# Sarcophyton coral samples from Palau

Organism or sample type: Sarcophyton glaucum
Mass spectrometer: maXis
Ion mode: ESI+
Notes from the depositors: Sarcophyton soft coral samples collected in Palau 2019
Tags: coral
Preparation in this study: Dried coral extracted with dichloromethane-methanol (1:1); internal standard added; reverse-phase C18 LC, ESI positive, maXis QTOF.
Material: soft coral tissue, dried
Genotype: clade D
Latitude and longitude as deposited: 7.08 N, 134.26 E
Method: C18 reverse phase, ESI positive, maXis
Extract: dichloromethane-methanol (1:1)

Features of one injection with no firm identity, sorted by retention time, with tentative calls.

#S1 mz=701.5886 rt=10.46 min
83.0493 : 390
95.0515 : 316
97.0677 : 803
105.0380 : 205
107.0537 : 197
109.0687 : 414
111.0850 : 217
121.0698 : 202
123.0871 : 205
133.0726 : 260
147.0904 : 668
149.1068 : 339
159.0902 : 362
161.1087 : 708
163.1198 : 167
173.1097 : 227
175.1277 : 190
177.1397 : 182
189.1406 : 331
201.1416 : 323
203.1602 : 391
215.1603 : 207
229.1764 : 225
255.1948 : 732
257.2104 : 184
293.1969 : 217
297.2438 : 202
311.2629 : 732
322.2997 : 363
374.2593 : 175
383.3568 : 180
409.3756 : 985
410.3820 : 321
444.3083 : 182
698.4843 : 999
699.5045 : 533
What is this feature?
By mass alone: 149.1068 C9H13N2+, 83.0493 C5H7O+. No confident formula. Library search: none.

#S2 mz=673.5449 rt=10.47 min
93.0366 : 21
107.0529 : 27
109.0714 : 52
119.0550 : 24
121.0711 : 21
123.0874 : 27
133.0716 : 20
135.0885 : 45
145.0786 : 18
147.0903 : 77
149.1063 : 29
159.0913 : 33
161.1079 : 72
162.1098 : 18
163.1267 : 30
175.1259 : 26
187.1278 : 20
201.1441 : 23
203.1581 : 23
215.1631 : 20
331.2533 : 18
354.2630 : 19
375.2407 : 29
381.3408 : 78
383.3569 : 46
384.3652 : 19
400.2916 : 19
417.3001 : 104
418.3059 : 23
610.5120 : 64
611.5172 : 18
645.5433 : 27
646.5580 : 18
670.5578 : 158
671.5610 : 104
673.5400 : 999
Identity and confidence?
By mass alone: 161.1079 C10H13N2+. No confident formula. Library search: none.

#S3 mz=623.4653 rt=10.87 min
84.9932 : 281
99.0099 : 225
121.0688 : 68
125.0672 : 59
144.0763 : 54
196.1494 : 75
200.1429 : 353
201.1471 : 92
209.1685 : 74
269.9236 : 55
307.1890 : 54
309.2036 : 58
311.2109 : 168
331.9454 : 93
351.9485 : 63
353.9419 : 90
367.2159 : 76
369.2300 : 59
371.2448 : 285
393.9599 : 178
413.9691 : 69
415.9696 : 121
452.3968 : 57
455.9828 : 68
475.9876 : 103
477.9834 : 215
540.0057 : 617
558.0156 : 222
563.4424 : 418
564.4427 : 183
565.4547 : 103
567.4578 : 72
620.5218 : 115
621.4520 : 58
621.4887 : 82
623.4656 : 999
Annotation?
Neutral losses: C2H4O2 to 563.4424. By mass alone: 144.0763 C5H10N3O2+. No confident formula. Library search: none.

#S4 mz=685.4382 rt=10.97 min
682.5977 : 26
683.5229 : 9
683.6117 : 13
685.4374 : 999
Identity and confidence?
Ion formula probably C42H63NaO4P+. Another ion of the same compound would help confirm this.

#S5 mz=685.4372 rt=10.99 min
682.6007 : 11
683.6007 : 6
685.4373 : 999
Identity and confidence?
Ion formula C42H63NaO4P+; adduct and structure open. Another ion of the same compound would help confirm this.

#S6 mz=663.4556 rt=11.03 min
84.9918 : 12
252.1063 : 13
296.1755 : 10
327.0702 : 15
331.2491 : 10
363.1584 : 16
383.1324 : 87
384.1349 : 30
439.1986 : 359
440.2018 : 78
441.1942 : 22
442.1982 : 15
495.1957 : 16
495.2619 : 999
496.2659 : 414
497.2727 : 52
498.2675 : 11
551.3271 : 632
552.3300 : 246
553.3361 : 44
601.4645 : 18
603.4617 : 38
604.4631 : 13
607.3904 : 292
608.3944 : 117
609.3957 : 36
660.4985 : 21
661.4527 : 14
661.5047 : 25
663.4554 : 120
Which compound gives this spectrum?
Ion formula C42H64O4P+; adduct and structure open. A better scan would help confirm this.

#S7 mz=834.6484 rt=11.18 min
496.3272 : 6 <C27H46NO7+>
832.6575 : 5
834.6475 : 999 <C47H89NNaO9+ (precursor)>
Identity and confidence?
Tentatively the lipid HexCer 41:2;O3 (C47H89NO9, [M+Na]+). Another ion of the same compound would help confirm this. Confidence 0.69.

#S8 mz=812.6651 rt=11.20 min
161.1050 : 46
165.0630 : 40
175.1252 : 41
177.1389 : 38
247.2248 : 45
259.2236 : 238
260.2319 : 59
264.2516 : 38
276.2538 : 999 <C15H34NO3+>
277.2530 : 218 <C19H33O+>
289.1611 : 84
294.2628 : 202
356.3428 : 315 <C26H44+•>
357.3448 : 40
371.1712 : 71 <C18H27O8+>
387.2345 : 53
422.3891 : 97
434.3853 : 61 <C24H52NO5+>
452.4085 : 143 <C28H54NO3+>
534.2635 : 41
535.2758 : 51
555.2149 : 85
583.2479 : 83
614.5862 : 338 <C41H76NO2+>
615.5906 : 281 <C38H79O5+>
616.5999 : 100
617.6089 : 85
632.5984 : 255 <C41H78NO3+>
633.6040 : 127
741.5715 : 56
794.6562 : 200
795.6536 : 119
809.6108 : 81
810.6005 : 79
810.6366 : 92
812.6595 : 219 <C47H90NO9+ (precursor)>
Best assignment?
Likely the lipid HexCer 41:2;O3 (C47H89NO9, [M+H]+). Confidence 0.73.

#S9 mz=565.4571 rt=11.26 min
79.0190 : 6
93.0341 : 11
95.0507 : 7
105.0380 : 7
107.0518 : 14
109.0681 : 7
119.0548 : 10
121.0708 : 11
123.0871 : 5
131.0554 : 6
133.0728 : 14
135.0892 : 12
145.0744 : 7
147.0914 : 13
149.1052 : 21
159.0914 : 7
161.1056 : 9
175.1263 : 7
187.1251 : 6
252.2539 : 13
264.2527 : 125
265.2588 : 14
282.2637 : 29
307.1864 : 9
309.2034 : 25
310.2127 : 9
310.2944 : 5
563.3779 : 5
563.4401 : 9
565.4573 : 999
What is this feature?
No confident formula. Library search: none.

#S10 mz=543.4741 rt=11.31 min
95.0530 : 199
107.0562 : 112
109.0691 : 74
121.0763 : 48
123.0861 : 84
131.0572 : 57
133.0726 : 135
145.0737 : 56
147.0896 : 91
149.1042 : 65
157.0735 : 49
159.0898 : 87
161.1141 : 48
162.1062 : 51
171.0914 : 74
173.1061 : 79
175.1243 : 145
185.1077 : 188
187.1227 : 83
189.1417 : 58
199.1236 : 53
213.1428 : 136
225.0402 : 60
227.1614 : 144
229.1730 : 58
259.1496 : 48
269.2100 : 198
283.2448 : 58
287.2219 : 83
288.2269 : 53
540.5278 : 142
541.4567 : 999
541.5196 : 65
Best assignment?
Ranked ion formulas (unconfirmed): C31H63N2O5+ (score 0.14, explains 39%). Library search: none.

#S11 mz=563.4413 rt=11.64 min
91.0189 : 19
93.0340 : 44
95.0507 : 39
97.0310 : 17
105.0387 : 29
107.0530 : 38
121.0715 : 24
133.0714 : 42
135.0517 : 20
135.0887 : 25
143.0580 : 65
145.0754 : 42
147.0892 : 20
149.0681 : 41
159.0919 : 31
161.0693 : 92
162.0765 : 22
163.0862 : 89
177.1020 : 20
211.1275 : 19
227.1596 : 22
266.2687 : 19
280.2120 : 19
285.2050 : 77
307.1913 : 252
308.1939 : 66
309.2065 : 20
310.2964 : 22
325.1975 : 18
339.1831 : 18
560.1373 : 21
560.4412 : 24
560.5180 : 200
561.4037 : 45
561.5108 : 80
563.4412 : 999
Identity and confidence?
By mass alone: 93.0340 C6H5O+. No confident formula. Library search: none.

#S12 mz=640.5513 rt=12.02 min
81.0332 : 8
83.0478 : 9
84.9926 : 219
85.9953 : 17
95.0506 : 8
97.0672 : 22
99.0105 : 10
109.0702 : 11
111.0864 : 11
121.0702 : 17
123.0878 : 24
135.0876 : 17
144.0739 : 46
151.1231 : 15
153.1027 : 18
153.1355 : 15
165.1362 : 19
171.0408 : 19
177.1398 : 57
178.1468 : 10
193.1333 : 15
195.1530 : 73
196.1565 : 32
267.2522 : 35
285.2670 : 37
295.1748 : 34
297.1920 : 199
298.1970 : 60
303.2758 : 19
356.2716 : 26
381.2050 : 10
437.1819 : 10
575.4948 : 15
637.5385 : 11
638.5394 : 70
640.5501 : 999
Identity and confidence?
By mass alone: 153.1027 C8H13N2O+, 151.1231 C9H15N2+. No confident formula. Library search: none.

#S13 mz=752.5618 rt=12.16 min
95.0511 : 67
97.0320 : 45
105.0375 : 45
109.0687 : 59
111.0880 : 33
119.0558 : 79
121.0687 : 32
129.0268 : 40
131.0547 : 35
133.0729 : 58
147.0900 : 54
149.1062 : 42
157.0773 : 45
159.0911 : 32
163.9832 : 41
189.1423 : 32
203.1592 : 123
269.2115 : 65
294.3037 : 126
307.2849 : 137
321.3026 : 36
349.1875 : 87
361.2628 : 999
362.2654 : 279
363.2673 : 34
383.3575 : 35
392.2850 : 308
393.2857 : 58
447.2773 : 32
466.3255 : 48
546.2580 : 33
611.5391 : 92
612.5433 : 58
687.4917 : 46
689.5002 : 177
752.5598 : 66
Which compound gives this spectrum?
Ion formula probably C43H79NO7P+. A better scan would help confirm this.

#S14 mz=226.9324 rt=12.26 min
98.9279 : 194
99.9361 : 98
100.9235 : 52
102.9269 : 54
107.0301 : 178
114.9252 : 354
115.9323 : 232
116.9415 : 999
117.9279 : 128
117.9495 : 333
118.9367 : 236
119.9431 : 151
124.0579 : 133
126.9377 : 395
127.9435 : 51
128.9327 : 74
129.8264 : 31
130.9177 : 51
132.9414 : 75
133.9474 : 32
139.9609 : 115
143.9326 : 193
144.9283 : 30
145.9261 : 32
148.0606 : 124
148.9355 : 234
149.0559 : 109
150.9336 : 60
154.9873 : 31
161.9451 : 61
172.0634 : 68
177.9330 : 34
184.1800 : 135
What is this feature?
Reads as inorganic or metal-containing ion. Confidence 0.80.

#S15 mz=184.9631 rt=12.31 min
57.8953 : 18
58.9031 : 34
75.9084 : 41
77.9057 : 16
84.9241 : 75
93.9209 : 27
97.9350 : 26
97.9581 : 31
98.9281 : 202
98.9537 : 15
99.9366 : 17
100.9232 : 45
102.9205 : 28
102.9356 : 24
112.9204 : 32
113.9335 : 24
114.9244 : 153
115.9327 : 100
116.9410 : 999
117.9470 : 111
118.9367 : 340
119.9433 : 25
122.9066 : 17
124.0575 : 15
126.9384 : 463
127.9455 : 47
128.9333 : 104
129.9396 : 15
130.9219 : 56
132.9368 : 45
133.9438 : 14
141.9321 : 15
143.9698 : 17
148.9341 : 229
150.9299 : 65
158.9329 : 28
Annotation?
Reads as inorganic or metal-containing ion. Confidence 0.80.

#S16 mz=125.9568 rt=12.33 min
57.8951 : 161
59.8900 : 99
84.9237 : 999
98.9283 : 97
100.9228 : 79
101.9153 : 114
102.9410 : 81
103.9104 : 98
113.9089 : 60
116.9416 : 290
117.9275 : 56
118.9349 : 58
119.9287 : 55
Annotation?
Reads as inorganic or metal-containing ion. Confidence 0.80.
